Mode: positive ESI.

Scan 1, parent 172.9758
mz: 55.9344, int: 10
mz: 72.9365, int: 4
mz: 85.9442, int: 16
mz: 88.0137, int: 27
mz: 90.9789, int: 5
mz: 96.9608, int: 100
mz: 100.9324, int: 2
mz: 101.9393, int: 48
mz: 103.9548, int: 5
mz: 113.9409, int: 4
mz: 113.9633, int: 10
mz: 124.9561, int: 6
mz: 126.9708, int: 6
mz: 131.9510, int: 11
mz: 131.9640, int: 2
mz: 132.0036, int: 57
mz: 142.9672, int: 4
Likely inorganic or metal-containing ion. Estimated probability 0.80. RT 596 s.

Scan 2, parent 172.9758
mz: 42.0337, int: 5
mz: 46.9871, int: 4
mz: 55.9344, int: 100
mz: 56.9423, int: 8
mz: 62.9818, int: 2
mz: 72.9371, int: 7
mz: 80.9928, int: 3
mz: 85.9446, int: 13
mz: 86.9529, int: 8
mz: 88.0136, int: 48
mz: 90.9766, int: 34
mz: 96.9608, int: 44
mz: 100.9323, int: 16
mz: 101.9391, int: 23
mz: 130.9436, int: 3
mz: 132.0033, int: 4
Likely inorganic or metal-containing ion. Estimated probability 0.80. RT 596 s.

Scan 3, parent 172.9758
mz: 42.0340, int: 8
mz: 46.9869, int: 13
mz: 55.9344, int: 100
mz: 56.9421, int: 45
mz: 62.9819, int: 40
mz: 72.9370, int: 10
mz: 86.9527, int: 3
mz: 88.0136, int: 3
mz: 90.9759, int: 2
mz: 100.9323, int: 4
Likely inorganic or metal-containing ion. Estimated probability 0.80. RT 596 s.

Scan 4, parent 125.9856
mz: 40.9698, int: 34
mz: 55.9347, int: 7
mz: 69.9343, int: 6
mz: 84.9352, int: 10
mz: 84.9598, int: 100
Likely inorganic or metal-containing ion. Estimated probability 0.80. RT 596 s.

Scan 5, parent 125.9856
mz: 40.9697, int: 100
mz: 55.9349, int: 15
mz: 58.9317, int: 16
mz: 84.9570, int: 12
Likely inorganic or metal-containing ion. This scan alone may not settle the call. Estimated probability 0.76. RT 597 s.

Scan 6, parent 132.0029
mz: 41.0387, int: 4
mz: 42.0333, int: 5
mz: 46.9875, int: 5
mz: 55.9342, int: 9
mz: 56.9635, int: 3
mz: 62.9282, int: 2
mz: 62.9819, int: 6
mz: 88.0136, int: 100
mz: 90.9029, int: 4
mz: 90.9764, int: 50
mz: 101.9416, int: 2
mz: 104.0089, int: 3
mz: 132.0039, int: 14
Likely inorganic or metal-containing ion. This scan alone may not settle the call. Estimated probability 0.78. RT 597 s.

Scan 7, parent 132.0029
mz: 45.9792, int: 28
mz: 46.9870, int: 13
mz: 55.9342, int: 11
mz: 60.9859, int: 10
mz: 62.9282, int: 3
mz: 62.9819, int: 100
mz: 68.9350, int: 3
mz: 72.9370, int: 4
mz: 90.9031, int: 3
Likely inorganic or metal-containing ion. Estimated probability 0.80. RT 597 s.

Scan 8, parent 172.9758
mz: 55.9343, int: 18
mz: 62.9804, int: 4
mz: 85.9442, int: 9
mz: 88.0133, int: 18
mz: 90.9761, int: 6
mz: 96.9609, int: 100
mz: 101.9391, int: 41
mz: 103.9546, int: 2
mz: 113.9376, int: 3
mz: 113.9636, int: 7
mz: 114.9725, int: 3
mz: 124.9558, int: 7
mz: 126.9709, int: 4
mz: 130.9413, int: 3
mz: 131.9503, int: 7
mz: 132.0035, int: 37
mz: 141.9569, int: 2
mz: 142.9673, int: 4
Likely inorganic or metal-containing ion. Estimated probability 0.80. RT 597 s.

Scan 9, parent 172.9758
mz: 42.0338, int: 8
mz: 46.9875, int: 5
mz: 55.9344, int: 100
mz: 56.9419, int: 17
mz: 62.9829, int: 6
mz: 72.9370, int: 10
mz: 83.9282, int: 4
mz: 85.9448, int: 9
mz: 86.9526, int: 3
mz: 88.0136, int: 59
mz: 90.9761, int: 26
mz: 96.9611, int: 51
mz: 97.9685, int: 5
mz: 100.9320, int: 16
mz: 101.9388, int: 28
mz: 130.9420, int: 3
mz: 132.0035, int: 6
Likely inorganic or metal-containing ion. Estimated probability 0.80. RT 597 s.

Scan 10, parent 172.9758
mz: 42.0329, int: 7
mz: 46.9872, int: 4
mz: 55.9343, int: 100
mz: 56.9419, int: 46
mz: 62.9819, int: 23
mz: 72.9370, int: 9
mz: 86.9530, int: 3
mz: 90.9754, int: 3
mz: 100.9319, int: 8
Likely inorganic or metal-containing ion. Estimated probability 0.80. RT 597 s.

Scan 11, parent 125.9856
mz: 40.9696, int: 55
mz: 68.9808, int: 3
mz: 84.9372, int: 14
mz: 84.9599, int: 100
Likely inorganic or metal-containing ion. Estimated probability 0.80. RT 598 s.

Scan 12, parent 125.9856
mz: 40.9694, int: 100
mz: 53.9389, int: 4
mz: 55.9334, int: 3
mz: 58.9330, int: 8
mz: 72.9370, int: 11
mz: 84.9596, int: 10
Likely inorganic or metal-containing ion. This scan alone may not settle the call. Estimated probability 0.77. RT 598 s.

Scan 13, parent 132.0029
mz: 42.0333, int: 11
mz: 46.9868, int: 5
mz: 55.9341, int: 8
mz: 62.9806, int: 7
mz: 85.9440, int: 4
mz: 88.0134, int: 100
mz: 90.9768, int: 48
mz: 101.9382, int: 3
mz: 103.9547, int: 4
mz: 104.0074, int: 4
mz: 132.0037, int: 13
Likely inorganic or metal-containing ion. This scan alone may not settle the call. Estimated probability 0.78. RT 598 s.

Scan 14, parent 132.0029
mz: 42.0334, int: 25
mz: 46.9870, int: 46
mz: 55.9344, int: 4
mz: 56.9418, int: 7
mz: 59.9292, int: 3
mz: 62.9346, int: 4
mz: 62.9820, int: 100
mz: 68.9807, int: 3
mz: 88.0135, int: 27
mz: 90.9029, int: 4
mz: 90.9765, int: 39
Likely inorganic or metal-containing ion. Estimated probability 0.80. RT 598 s.

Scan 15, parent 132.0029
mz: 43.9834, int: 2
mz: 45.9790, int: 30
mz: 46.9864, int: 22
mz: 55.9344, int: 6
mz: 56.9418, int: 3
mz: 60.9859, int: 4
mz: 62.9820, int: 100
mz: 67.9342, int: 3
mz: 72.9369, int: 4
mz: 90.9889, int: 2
Likely inorganic or metal-containing ion. Estimated probability 0.80. RT 598 s.

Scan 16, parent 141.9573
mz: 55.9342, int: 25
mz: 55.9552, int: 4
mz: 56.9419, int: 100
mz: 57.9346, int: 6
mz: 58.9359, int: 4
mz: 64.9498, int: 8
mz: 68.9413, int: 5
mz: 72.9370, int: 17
Likely inorganic or metal-containing ion. Estimated probability 0.80. RT 599 s.

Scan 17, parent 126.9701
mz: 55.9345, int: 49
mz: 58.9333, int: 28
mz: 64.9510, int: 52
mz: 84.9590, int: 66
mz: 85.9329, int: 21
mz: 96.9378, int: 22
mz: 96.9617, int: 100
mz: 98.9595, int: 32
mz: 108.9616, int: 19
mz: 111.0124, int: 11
Likely inorganic or metal-containing ion. This scan alone may not settle the call. Estimated probability 0.58. RT 599 s.

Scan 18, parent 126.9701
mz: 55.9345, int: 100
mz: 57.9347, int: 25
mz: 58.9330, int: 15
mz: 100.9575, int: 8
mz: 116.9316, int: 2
Likely inorganic or metal-containing ion. Estimated probability 0.80. RT 599 s.

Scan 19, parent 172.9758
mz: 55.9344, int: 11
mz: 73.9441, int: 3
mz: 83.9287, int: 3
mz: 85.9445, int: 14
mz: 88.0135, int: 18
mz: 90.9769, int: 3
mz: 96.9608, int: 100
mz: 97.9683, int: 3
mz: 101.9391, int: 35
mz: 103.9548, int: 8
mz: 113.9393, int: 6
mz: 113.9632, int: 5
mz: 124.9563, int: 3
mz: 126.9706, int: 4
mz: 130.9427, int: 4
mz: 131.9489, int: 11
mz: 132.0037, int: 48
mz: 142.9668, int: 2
Likely inorganic or metal-containing ion. Estimated probability 0.80. RT 600 s.

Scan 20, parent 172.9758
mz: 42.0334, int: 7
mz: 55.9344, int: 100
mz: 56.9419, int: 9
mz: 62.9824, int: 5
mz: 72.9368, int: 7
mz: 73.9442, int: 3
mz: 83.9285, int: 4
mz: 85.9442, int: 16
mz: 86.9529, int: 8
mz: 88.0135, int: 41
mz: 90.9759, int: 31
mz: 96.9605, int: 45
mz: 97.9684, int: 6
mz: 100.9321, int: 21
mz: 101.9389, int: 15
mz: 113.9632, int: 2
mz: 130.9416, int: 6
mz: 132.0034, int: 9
Likely inorganic or metal-containing ion. Estimated probability 0.80. RT 600 s.

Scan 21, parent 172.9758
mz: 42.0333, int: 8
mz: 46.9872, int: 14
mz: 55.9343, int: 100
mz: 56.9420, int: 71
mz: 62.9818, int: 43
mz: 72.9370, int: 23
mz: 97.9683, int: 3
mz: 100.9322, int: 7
Likely inorganic or metal-containing ion. Estimated probability 0.80. RT 600 s.

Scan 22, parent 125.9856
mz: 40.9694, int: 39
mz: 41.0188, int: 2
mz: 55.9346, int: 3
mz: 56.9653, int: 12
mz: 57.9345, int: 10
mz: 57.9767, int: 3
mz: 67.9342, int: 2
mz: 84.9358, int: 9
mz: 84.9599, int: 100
Likely inorganic or metal-containing ion. Estimated probability 0.80. RT 600 s.

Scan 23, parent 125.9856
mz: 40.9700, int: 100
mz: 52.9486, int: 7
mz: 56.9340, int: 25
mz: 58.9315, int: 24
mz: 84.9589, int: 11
Likely inorganic or metal-containing ion. This scan alone may not settle the call. Estimated probability 0.77. RT 600 s.

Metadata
Source: Phaeobacter piscinae
Mass spectrometer: 6540 Q-TOF LC/MS
Preparation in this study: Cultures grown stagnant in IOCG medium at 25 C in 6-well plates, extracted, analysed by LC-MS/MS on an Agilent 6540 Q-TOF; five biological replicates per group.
Run details: time: 17 h; genome: PRJNA266107; strain: S26
Study: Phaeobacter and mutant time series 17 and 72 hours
